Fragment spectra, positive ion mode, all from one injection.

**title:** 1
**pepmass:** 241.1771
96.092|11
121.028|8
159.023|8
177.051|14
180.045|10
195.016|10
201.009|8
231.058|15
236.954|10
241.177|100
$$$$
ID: Ion formula C12H26NaO3+; adduct and structure open. Another ion of the same compound would help confirm this. Retention 3.7 min.

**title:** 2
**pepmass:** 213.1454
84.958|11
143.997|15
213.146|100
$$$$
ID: Ion formula C10H22NaO3+; adduct and structure open. Another ion of the same compound would help confirm this. Retention 3.9 min.

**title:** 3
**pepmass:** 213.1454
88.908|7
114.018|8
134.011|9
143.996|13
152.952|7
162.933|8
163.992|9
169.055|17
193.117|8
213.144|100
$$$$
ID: Ion formula C10H22NaO3+; adduct and structure open. Another ion of the same compound would help confirm this. Retention 3.9 min.

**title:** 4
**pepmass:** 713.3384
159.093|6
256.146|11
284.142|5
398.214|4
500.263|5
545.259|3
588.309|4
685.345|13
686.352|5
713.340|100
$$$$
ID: C37H45N8O7+; most likely C37H44N8O7 as [M+H]+. No structure assigned. This scan alone may not settle the call. Retention 3.9 min.
Structure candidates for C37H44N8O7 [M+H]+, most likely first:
- CC1NC(=O)CNC(=O)CNC(=O)C(Cc2ccccc2)NC(=O)C(Cc2c[nH]c3ccccc23)NC(=O)C2CCCN2C(=O)C2CCCN2C1=O (in silico), p=0.19
- something else, p=0.81
Peak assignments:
- 713.340 precursor
- 685.345 C36H45N8O6+ (CO lost)

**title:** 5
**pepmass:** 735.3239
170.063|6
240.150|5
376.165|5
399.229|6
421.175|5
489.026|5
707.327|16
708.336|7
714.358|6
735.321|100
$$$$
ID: Tentatively Citrusin II, CC1NC(=O)C2CCCN2C(=O)CNC(=O)CNC(=O)C(Cc2c[nH]c3ccccc23)NC(=O)C(Cc2ccccc2)NC(=O)C2CCCN2C1=O or a related isomer (C37H44N8O7, [M+Na]+). This scan alone may not settle the call. Retention 3.9 min.
Peak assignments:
- 735.321 precursor
- 707.327 C36H44N8NaO6+ (CO lost)
- 240.150 C15H18N3+

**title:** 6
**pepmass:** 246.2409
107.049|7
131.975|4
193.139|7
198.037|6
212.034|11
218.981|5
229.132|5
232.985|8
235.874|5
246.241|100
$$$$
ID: Ion formula C14H32NO2+; adduct and structure open. This scan alone may not settle the call. Retention 4.2 min.

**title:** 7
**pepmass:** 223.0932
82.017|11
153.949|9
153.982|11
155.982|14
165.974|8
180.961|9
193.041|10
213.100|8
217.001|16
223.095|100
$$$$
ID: Ion formula C10H16NaO4+; adduct and structure open. Another ion of the same compound would help confirm this. Retention 4.5 min.

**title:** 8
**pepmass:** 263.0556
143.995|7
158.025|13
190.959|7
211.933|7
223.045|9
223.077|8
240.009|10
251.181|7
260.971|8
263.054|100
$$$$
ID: Reads as siloxane background ion. This scan alone may not settle the call. Retention 4.8 min.

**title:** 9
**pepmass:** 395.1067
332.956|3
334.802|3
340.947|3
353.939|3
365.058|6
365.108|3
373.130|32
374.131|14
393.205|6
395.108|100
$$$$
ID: Tentative composition C20H20NaO7+. This scan alone may not settle the call. Retention 4.8 min.

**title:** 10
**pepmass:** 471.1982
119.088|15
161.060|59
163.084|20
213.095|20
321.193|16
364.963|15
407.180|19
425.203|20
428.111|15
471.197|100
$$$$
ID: Ion formula C26H31O8+; adduct and structure open. This scan alone may not settle the call. Retention 4.9 min.

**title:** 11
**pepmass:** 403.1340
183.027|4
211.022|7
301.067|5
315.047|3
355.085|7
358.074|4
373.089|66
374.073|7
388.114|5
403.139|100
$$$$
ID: C21H23O8+; most likely C21H22O8 as [M+H]+. No structure assigned. This scan alone may not settle the call. Retention 5.2 min.
Structure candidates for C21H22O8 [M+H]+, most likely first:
- Hexamethylquercetagetin, COc1ccc(-c2oc3cc(OC)c(OC)c(OC)c3c(=O)c2OC)cc1OC, p=0.06
- Nobiletin, COc1ccc(-c2cc(=O)c3c(OC)c(OC)c(OC)c(OC)c3o2)cc1OC, p=0.04
- COc1ccc(OC)c(-c2cc(=O)c3c(OC)c(OC)c(OC)c(OC)c3o2)c1, p=0.03
- something else, p=0.87
Peak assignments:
- 403.139 precursor
- 373.089 C19H17O8+ (C2H6 lost)
- 315.047 C16H11O7+ (C5H12O lost)
- 301.067 C16H13O6+
- 211.022 C9H7O6+
- 183.027 C8H7O5+

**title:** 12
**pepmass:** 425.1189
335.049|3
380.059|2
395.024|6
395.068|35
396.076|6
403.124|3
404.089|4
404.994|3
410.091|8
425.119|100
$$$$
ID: Ion formula C21H22NaO8+; adduct and structure open. This scan alone may not settle the call. Retention 5.3 min.

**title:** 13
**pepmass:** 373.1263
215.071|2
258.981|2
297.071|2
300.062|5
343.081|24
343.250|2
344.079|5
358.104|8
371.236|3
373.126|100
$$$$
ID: C20H21O7+; most likely C20H20O7 as [M+H]+. No structure assigned. Likely class: Flavonoids. Retention 5.7 min.
Structure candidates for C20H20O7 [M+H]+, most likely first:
- Tangeritin, COc1ccc(-c2cc(=O)c3c(OC)c(OC)c(OC)c(OC)c3o2)cc1, p=0.10
- Sinensetin, COc1ccc(-c2cc(=O)c3c(OC)c(OC)c(OC)cc3o2)cc1OC, p=0.04
- something else, p=0.86
Peak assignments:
- 373.126 precursor
- 343.081 C18H15O7+ (C2H6 lost)
- 215.071 C13H11O3+

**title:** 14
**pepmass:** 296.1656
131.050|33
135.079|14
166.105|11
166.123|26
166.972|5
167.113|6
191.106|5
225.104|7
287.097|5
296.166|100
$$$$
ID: Ion formula C19H22NO2+; adduct and structure open. This scan alone may not settle the call. Retention 5.7 min.

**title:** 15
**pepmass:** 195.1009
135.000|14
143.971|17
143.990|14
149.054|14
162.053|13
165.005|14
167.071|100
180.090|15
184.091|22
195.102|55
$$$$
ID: Tentative composition C11H15O3+. Much of the strong signal is not assigned to this ion. Retention 6.0 min.

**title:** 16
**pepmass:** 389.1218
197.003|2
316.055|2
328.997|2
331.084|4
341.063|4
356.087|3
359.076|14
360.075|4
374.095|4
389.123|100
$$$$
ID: C20H21O8+; most likely C20H20O8 as [M+H]+. No structure assigned. Likely class: Flavonoids. This scan alone may not settle the call. Retention 6.0 min.
Structure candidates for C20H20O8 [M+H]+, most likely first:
- 5-Demethylnobiletin, COc1ccc(-c2cc(=O)c3c(O)c(OC)c(OC)c(OC)c3o2)cc1OC, p=0.10
- UNII-8YB4C23QVN, COc1ccc(-c2cc(=O)c3c(OC)c(OC)c(O)c(OC)c3o2)cc1OC, p=0.05
- something else, p=0.85
Peak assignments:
- 389.123 precursor
- 359.076 C18H15O8+ (C2H6 lost)
- 341.063 C18H13O7+ (C2H8O lost)

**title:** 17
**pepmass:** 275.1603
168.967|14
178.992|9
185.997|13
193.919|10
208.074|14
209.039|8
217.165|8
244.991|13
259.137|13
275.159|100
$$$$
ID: Ion formula C15H24NaO3+; adduct and structure open. Another ion of the same compound would help confirm this. Retention 7.1 min.

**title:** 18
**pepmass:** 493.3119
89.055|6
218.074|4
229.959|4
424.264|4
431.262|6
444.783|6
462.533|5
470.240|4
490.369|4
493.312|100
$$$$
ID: Tentative composition C26H46NaO7+. Another ion of the same compound would help confirm this. Retention 7.4 min.

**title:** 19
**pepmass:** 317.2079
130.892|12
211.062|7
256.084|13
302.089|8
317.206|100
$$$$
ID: Ion formula C18H30NaO3+; adduct and structure open. Another ion of the same compound would help confirm this. Retention 7.5 min.

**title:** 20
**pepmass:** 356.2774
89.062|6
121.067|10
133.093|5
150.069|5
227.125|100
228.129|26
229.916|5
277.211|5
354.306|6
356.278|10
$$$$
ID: Ion formula C20H38NO4+; adduct and structure open. This scan alone may not settle the call. Retention 7.5 min.
Peak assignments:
- 356.278 precursor
- 227.125 C12H19O4+

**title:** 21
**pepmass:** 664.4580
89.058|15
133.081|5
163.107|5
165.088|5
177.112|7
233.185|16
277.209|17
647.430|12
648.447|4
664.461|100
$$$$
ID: Tentative composition C34H66NO11+. Retention 7.5 min.

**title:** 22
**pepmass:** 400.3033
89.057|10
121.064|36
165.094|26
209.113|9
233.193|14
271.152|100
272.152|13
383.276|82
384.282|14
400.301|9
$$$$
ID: [M+NH4]+ of C22H38O5; best candidate, uncertain: Triton X-45(n=4), CC(C)(C)CC(C)(C)c1ccc(OCCOCCOCCOCCO)cc1. Likely class: Benzene and substituted derivatives. Retention 7.5 min.
Structure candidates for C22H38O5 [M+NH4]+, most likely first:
- Triton X-45(n=4), CC(C)(C)CC(C)(C)c1ccc(OCCOCCOCCOCCO)cc1, p=0.66
- CCCCCC(C)(C)c1ccc(OCCOCCOCCOCCO)cc1, p=0.03
- something else, p=0.31
Peak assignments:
- 400.301 precursor
- 383.276 C22H39O5+ (NH3 lost)
- 271.152 C14H23O5+
- 121.064 C8H9O+

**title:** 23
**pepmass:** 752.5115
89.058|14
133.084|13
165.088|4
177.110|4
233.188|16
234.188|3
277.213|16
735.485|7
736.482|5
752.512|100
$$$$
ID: Ion formula C38H74NO13+; adduct and structure open. This scan alone may not settle the call. Retention 7.5 min.
Peak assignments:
- 752.512 precursor
- 736.482 C37H70NO13+ (CH4 lost)
- 735.485 C38H71O13+ (NH3 lost)
- 277.213 C18H29O2+
- 177.110 C8H17O4+
- 133.084 C6H13O3+
- 89.058 C4H9O2+

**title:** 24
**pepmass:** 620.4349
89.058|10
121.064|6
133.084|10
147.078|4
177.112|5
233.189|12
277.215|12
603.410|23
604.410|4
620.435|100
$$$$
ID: [M+NH4]+ of C32H58O10; best candidate, uncertain: Igepal CA, CC(C)(C)CC(C)(C)c1ccc(OCCOCCOCCOCCOCCOCCOCCOCCOCCO)cc1. Likely class: Benzene and substituted derivatives. Retention 7.5 min.
Structure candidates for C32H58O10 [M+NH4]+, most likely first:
- Igepal CA, CC(C)(C)CC(C)(C)c1ccc(OCCOCCOCCOCCOCCOCCOCCOCCOCCO)cc1, p=0.59
- CCCCCCCCc1ccc(OCCOCCOCCOCCOCCOCCOCCOCCOCCO)cc1, p=0.13
- something else, p=0.28
Peak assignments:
- 620.435 precursor
- 603.410 C32H59O10+ (NH3 lost)
- 277.215 C18H29O2+
- 177.112 C8H17O4+
- 133.084 C6H13O3+
- 121.064 C8H9O+
- 89.058 C4H9O2+

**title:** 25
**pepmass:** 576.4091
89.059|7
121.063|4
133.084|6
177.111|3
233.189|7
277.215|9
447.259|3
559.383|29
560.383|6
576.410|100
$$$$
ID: Likely Anapoe-X-114, CC(C)(C)CC(C)(C)c1ccc(OCCOCCOCCOCCOCCOCCOCCOCCO)cc1 (C30H54O9, [M+NH4]+). Likely class: Benzene and substituted derivatives. Retention 7.6 min.
Structure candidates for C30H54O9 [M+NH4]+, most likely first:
- Anapoe-X-114, CC(C)(C)CC(C)(C)c1ccc(OCCOCCOCCOCCOCCOCCOCCOCCO)cc1, p=0.75
- CCCCCCCCc1ccc(OCCOCCOCCOCCOCCOCCOCCOCCO)cc1, p=0.04
- something else, p=0.21
Peak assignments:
- 576.410 precursor
- 559.383 C30H55O9+ (NH3 lost)
- 447.259 C22H39O9+ (*c1ccc(OCCOCCOCCOCCOCCOCCOCCOCCO)cc1)
- 277.215 C18H29O2+ (*CCOCCOc1ccc(C(C)(C)CC(C)(C)C)cc1)
- 177.111 C8H17O4+ (*CCOCCOCCOCCO)
- 133.084 C6H13O3+ (*CCOCCOCCO)
- 121.063 C8H9O+
- 89.059 C4H9O2+ (*CCOCCO)

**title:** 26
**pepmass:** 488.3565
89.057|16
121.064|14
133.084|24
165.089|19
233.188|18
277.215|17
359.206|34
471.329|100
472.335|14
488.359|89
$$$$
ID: Likely CC(C)(C)CC(C)(C)c1ccc(OCCOCCOCCOCCOCCOCCO)cc1 (C26H46O7, [M+NH4]+). Retention 7.6 min.
Structure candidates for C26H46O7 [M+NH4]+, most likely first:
- CC(C)(C)CC(C)(C)c1ccc(OCCOCCOCCOCCOCCOCCO)cc1, p=0.76
- something else, p=0.24
Peak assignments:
- 488.359 precursor
- 471.329 C26H47O7+ (NH3 lost)
- 359.206 C18H31O7+ (*c1ccc(OCCOCCOCCOCCOCCOCCO)cc1)
- 121.064 C8H9O+

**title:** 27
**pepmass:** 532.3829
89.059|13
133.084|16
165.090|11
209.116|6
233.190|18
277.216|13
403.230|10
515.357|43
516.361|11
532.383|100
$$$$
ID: Likely CC(C)(C)CC(C)(C)c1ccc(OCCOCCOCCOCCOCCOCCOCCO)cc1 (C28H50O8, [M+NH4]+). Likely class: Benzene and substituted derivatives. Retention 7.6 min.
Structure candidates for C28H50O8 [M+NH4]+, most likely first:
- CC(C)(C)CC(C)(C)c1ccc(OCCOCCOCCOCCOCCOCCOCCO)cc1, p=0.75
- CCCCCC(C)(C)c1ccc(OCCOCCOCCOCCOCCOCCOCCO)cc1, p=0.04
- something else, p=0.21
Peak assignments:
- 532.383 precursor
- 515.357 C28H51O8+ (NH3 lost)
- 403.230 C20H35O8+ (*c1ccc(OCCOCCOCCOCCOCCOCCOCCO)cc1)
- 277.216 C18H29O2+ (*CCOCCOc1ccc(C(C)(C)CC(C)(C)C)cc1)
- 209.116 C12H17O3+

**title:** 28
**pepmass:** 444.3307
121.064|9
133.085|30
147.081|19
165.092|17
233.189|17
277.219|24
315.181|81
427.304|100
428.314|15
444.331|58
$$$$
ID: Likely CC(C)(C)CC(C)(C)c1ccc(OCCOCCOCCOCCOCCO)cc1 (C24H42O6, [M+NH4]+). Likely class: Benzene and substituted derivatives. This scan alone may not settle the call. Retention 7.6 min.
Structure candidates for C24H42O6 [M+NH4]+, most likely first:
- CC(C)(C)CC(C)(C)c1ccc(OCCOCCOCCOCCOCCO)cc1, p=0.72
- something else, p=0.28
Peak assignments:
- 444.331 precursor
- 427.304 C24H43O6+ (NH3 lost)
- 315.181 C16H27O6+ (*c1ccc(OCCOCCOCCOCCOCCO)cc1)
- 147.081 C10H11O+
- 121.064 C8H9O+

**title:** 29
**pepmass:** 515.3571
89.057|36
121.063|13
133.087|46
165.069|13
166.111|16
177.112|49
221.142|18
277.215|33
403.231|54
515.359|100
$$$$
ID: Tentative composition C28H51O8+. Retention 7.7 min.

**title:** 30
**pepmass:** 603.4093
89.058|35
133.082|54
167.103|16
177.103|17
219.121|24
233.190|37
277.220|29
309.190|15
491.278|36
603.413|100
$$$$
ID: Ion formula C32H59O10+; adduct and structure open. This scan alone may not settle the call. Retention 7.7 min.

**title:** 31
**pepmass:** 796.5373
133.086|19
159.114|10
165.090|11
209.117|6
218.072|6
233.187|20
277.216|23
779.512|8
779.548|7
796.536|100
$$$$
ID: Tentative composition C40H78NO14+. This scan alone may not settle the call. Retention 7.7 min.
Peak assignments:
- 796.536 precursor
- 779.512 C40H75O14+ (NH3 lost)
- 277.216 C18H29O2+
- 209.117 C12H17O3+
- 133.086 C6H13O3+

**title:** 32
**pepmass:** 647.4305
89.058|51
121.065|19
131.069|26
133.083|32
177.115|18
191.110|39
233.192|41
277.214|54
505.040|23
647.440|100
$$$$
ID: Tentative composition C34H63O11+. This scan alone may not settle the call. Retention 7.7 min.

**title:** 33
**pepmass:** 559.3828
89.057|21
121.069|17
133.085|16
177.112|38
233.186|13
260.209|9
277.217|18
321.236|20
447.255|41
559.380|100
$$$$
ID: Tentative composition C30H55O9+. This scan alone may not settle the call. Retention 7.8 min.

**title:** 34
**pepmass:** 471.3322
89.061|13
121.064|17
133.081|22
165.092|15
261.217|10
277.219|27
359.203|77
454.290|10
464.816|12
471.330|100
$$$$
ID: Tentative composition C26H47O7+. This scan alone may not settle the call. Retention 7.8 min.

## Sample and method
Organism or sample type: Citrus sinensis
MS platform: maXis 4G
Study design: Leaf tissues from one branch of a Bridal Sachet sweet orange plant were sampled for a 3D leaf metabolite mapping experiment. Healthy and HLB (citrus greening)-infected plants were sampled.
Extract: ethanol (100%)
Material: leaf
Data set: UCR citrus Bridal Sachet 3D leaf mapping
